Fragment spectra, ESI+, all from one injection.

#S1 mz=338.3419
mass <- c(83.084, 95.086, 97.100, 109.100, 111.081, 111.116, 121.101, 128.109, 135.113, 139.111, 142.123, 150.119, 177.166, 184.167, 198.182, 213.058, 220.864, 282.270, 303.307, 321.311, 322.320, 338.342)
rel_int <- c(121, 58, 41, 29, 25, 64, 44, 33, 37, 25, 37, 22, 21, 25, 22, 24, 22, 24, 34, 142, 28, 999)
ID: The ion is C22H44NO+. Retention time: 8.3 min.

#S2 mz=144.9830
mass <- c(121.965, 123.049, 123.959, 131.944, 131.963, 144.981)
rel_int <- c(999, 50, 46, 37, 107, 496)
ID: Reads as inorganic or metal-containing ion. Confidence 0.80. Retention time: 8.3 min.

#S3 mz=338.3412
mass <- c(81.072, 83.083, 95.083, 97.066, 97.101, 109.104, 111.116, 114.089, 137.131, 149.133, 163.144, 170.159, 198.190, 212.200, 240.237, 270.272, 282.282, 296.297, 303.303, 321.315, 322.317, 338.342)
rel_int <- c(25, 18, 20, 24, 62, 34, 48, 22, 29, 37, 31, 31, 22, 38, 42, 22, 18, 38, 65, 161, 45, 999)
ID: Tentatively the lipid FA 22:1 amide (C22H43NO, [M+H]+). A better scan would help confirm this. Confidence 0.58. Retention time: 8.3 min.
Peaks:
  338.342 precursor
  321.315 C22H41O+ (NH3 lost)
  303.303 C22H39+ (H2O + NH3 lost)
  296.297 C19H38NO+ (C3H6 lost)
  212.200 C13H26NO+
  149.133 C11H17+
  111.116 C8H15+
  97.101 C7H13+
  97.066 C6H9O+

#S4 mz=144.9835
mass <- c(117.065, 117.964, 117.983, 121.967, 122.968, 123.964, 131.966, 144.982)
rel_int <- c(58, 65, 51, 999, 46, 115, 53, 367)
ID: Tentative composition C5H2N2NaS+. A better scan would help confirm this. Much of the strong signal is not assigned to this ion. Retention time: 8.3 min.

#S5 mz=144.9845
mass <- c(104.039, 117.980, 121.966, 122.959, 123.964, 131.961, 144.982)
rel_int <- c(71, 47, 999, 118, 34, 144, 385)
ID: Tentative composition C5H2N2NaS+. Much of the strong signal is not assigned to this ion. Retention time: 8.4 min.

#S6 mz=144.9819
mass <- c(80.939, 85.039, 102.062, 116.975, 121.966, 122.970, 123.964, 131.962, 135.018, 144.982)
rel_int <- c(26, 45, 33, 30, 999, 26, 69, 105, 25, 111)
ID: Reads as inorganic or metal-containing ion. Confidence 0.80. Retention time: 8.4 min.

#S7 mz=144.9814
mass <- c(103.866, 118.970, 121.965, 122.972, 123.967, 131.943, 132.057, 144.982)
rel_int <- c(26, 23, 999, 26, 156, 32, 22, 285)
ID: Reads as inorganic or metal-containing ion. Confidence 0.80. Retention time: 8.5 min.

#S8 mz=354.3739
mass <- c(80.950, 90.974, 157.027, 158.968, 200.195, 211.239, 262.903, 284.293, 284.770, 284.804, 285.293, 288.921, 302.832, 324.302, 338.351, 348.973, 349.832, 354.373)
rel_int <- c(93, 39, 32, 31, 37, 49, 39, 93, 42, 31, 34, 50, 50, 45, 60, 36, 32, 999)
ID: Tentative composition C23H48NO+. A better scan would help confirm this. Retention time: 8.6 min.

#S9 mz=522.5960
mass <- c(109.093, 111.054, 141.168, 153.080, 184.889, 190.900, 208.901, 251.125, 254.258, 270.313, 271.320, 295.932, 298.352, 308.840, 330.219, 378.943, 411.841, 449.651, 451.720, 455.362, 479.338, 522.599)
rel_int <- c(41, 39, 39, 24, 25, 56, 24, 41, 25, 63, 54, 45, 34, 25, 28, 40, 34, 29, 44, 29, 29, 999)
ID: Tentative composition C36H76N+. Retention time: 8.6 min.

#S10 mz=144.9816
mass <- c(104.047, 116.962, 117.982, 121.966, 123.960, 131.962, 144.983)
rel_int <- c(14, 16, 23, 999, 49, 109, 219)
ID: Reads as inorganic or metal-containing ion. Confidence 0.80. Retention time: 8.7 min.

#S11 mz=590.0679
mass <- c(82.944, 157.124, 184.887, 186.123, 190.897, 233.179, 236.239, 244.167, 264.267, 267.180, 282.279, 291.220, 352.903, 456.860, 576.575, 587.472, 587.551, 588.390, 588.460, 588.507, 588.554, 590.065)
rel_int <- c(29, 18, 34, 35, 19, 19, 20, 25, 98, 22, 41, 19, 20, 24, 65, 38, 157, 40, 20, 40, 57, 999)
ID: Reads as inorganic or metal-containing ion. A better scan would help confirm this. Confidence 0.78. Retention time: 8.8 min.

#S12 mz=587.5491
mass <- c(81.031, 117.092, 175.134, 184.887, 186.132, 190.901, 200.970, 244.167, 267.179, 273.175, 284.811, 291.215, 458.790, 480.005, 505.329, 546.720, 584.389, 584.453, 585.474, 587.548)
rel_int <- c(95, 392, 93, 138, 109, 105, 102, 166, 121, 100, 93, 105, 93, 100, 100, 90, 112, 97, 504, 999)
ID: Tentative composition C36H72N2NaO2+. This ion alone may not settle the call. Retention time: 8.8 min.

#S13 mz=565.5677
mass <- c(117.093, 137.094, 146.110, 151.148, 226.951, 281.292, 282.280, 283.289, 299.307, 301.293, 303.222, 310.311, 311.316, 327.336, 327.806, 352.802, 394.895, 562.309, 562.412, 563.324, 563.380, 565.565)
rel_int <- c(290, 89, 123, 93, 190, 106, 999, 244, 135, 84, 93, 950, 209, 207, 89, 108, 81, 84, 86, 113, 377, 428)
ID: Tentative composition C36H73N2O2+. Confidence 0.57. Retention time: 8.8 min.
Possible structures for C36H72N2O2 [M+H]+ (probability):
  N-[2-(hexadecanoylamino)ethyl]octadecanamide, CCCCCCCCCCCCCCCCCC(=O)NCCNC(=O)CCCCCCCCCCCCCCC, p=0.20
  N-[4-(hexadecanoylamino)butyl]hexadecanamide, CCCCCCCCCCCCCCCC(=O)NCCCCNC(=O)CCCCCCCCCCCCCCC, p=0.11
  other, p=0.69
Peaks:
  565.565 precursor
  327.336 C20H43N2O+
  310.311 C20H40NO+
  299.307 C18H39N2O+
  282.280 C18H36NO+
  151.148 C11H19+

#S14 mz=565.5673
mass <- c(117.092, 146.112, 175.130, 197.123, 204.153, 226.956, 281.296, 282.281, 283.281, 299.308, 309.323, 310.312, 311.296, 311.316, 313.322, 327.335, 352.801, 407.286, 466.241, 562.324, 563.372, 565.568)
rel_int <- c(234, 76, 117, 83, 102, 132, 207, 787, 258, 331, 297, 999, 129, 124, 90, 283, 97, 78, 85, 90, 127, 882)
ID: [M+H]+ of C36H72N2O2; a weak lead is N-[2-(hexadecanoylamino)ethyl]octadecanamide, CCCCCCCCCCCCCCCCCC(=O)NCCNC(=O)CCCCCCCCCCCCCCC or something close to it. Confidence 0.69. Retention time: 8.8 min.
Possible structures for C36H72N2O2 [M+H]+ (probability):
  N-[2-(hexadecanoylamino)ethyl]octadecanamide, CCCCCCCCCCCCCCCCCC(=O)NCCNC(=O)CCCCCCCCCCCCCCC, p=0.69
  other, p=0.31
Peaks:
  565.568 precursor
  327.335 C20H43N2O+
  313.322 C19H41N2O+
  311.296 C20H39O2+
  310.312 C20H40NO+
  299.308 C18H39N2O+
  282.281 C18H36NO+
  281.296 C18H37N2+
  117.092 C6H13O2+

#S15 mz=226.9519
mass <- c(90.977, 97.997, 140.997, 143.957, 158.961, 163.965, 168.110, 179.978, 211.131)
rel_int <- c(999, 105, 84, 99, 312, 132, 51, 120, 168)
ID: Reads as inorganic or metal-containing ion. Confidence 0.80. Retention time: 8.8 min.

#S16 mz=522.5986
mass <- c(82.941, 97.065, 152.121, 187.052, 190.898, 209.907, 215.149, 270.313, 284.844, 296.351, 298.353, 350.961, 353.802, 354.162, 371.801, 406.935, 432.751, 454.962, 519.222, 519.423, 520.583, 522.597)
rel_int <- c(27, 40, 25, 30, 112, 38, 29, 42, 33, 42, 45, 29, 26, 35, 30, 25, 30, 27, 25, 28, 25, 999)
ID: Tentative composition C36H76N+. Retention time: 8.8 min.

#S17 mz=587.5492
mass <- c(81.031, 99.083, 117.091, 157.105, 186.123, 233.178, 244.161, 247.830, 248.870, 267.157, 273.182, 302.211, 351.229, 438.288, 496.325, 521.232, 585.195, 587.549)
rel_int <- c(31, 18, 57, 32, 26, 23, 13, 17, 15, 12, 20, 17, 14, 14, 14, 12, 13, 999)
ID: The ion is C36H72N2NaO2+. This ion alone may not settle the call. Retention time: 8.9 min.

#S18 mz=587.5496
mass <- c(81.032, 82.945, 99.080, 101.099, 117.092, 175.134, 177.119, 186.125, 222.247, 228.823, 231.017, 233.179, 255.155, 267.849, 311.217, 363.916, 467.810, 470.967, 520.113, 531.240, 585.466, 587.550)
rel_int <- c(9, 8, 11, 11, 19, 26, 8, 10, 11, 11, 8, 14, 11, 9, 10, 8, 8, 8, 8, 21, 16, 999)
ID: The ion is C36H72N2NaO2+. This ion alone may not settle the call. Retention time: 8.9 min.

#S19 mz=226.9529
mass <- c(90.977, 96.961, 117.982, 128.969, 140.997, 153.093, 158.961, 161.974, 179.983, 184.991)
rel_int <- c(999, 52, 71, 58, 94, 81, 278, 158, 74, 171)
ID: Reads as inorganic or metal-containing ion. Confidence 0.80. Retention time: 8.9 min.

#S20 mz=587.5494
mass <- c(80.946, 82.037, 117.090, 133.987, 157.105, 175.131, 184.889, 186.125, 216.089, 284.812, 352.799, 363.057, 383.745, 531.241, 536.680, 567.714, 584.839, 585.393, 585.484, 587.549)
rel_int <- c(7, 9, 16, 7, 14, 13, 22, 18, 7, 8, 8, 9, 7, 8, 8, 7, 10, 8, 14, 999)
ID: The ion is C36H72N2NaO2+. This ion alone may not settle the call. Retention time: 8.9 min.

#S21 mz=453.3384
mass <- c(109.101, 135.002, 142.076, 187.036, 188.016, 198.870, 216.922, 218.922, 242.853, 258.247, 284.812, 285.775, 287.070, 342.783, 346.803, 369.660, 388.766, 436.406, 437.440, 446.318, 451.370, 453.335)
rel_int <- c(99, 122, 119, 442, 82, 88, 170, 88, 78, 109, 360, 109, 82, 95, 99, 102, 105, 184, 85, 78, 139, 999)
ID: Tentative composition C30H45O3+. A better scan would help confirm this. Much of the strong signal is not assigned to this ion. Retention time: 9.0 min.

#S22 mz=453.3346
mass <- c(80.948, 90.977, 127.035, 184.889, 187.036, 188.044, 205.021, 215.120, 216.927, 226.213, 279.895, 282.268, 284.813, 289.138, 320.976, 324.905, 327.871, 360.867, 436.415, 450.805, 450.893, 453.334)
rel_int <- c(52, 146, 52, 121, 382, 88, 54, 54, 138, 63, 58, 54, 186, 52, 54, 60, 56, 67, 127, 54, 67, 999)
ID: Tentative composition C30H45O3+. A better scan would help confirm this. Much of the strong signal is not assigned to this ion. Retention time: 9.0 min.

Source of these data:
Instrument: impact
Run details: run type: blank; method: C18 reverse phase, ESI positive, Maxis Impact HD
Data set: Malawi Legume Study
